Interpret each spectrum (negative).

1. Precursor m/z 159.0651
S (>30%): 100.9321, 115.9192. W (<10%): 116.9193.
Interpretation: Likely inorganic or metal-containing ion. (p = 0.80) The spectrum may be mixed. Observed at 27.6 min. Energy setting: 21.5.

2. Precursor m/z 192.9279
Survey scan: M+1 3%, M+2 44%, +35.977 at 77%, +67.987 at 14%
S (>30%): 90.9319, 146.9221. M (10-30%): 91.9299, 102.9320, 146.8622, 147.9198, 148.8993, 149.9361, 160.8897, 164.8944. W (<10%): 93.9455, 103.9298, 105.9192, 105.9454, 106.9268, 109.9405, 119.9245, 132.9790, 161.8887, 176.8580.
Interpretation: Likely inorganic or metal-containing ion. (p = 0.80). Observed at 27.7 min. Energy setting: 21.5.

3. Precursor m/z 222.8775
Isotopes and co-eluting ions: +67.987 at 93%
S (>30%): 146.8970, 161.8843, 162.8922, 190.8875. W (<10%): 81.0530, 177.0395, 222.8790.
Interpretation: Likely inorganic or metal-containing ion. (p = 0.80). Observed at 27.7 min. Energy setting: 21.5.

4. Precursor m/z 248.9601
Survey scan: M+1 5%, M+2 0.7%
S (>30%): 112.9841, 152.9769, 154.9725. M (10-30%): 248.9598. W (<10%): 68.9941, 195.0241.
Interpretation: Likely inorganic or metal-containing ion. (p = 0.80). Observed at 27.7 min. Energy setting: 21.5.

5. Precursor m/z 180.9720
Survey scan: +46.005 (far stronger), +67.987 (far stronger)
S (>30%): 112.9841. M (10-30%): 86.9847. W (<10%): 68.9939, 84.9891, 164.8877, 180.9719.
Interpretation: Likely inorganic or metal-containing ion. (p = 0.80). Observed at 27.7 min. Energy setting: 21.5.

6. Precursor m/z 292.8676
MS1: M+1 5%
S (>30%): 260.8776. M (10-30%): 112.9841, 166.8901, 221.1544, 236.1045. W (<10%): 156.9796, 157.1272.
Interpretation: Likely inorganic or metal-containing ion. (p = 0.80). Observed at 27.7 min. Energy setting: 21.5.

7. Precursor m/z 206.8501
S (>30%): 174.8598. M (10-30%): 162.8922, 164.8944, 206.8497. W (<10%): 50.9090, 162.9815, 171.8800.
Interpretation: Likely inorganic or metal-containing ion. (p = 0.80) The spectrum may be mixed. Observed at 27.7 min. Energy setting: 21.5.

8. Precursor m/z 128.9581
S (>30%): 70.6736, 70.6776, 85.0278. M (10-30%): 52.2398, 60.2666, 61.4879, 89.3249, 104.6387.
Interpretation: Likely inorganic or metal-containing ion. This scan alone may not settle the call. (p = 0.78) The spectrum may be mixed. Observed at 27.6 min. Energy setting: 21.5.

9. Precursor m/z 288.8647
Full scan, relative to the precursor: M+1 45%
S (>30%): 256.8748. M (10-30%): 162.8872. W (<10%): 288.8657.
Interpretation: Likely inorganic or metal-containing ion. This scan alone may not settle the call. (p = 0.78). Observed at 27.6 min. Energy setting: 21.5.

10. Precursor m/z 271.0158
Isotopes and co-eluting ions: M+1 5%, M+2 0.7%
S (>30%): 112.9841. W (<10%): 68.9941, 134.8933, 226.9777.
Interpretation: Likely inorganic or metal-containing ion. (p = 0.80). Observed at 27.7 min. Energy setting: 21.5.

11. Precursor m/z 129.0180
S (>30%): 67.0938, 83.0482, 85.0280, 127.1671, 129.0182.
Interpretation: Likely inorganic or metal-containing ion. This scan alone may not settle the call. (p = 0.78) The spectrum may be mixed. Observed at 27.6 min. Energy setting: 21.5.

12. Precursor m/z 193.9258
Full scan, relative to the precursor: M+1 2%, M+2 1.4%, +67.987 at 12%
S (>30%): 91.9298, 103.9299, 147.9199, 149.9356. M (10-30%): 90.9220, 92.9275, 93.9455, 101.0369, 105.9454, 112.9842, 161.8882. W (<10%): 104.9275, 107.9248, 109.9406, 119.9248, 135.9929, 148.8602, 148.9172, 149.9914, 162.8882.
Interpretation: Likely inorganic or metal-containing ion. (p = 0.80). Observed at 27.7 min. Energy setting: 21.5.

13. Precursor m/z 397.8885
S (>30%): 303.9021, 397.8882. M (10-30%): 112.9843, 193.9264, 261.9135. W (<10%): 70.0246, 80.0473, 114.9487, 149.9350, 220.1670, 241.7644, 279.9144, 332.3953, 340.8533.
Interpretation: Likely inorganic or metal-containing ion. (p = 0.80). Observed at 27.7 min. Energy setting: 21.5.

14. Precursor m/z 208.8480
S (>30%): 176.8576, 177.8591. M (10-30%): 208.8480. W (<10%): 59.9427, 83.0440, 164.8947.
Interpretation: Likely inorganic or metal-containing ion. (p = 0.80). Observed at 27.7 min. Energy setting: 21.5.

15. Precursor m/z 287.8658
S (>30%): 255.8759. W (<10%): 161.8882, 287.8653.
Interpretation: Likely inorganic or metal-containing ion. This scan alone may not settle the call. (p = 0.78). Observed at 27.6 min. Energy setting: 21.5.

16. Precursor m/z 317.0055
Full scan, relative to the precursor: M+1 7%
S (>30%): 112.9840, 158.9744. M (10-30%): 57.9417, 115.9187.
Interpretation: Likely inorganic or metal-containing ion. This scan alone may not settle the call. (p = 0.78). Observed at 27.6 min. Energy setting: 21.5.

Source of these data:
Species: Solanum lycopersicum
Instrument: Thermo Q Exactive Plus Orbitrap
Preparation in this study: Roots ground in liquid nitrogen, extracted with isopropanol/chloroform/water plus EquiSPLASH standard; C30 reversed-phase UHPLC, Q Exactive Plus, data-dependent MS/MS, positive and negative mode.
Method: C30 reversed phase, negative mode
Material: roots
Extract: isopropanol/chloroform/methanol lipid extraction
Strain: Moneymaker
Treatment: hypoxia (48 h waterlogging)
Dataset: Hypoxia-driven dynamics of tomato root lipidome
